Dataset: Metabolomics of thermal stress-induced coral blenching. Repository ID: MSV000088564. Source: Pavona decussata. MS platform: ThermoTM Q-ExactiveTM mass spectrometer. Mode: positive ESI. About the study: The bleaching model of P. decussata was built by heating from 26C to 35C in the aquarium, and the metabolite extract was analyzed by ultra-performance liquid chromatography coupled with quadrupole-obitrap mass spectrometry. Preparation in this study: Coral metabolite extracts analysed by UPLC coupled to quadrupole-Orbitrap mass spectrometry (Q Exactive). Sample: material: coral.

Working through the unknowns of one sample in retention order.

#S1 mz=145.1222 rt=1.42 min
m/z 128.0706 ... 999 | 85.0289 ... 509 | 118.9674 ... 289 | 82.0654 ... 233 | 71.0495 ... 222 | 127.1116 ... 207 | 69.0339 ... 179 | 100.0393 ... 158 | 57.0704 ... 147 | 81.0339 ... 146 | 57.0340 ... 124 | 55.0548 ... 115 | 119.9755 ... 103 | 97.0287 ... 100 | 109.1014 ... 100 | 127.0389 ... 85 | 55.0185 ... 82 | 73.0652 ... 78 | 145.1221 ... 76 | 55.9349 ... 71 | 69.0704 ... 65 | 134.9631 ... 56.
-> Ion C8H17O2+, likely [M+H]+ of C8H16O2; structure open. Much of the strong signal is not assigned to this ion.

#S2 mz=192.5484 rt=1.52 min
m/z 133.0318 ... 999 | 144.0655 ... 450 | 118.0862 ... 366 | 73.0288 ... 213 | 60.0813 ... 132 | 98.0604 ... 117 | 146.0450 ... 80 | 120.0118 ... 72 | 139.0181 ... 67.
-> No confident formula. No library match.

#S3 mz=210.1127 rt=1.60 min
m/z 210.1124 ... 999 = C11H16NO3+ precursor | 150.0912 ... 172 = C9H12NO+ loss of C2H4O2 | 121.0889 ... 69 = C8H11N+• | 119.0337 ... 52 | 63.0268 ... 47 | 101.0236 ... 46 = C4H5O3+ | 57.0341 ... 42 = C3H5O+ | 89.0233 ... 25 = C3H5O3+ | 164.9746 ... 22 | 121.9424 ... 20 | 126.8600 ... 20.
-> Ion C11H16NO3+, likely [M+H]+ of C11H15NO3; structure open. (p = 0.86)
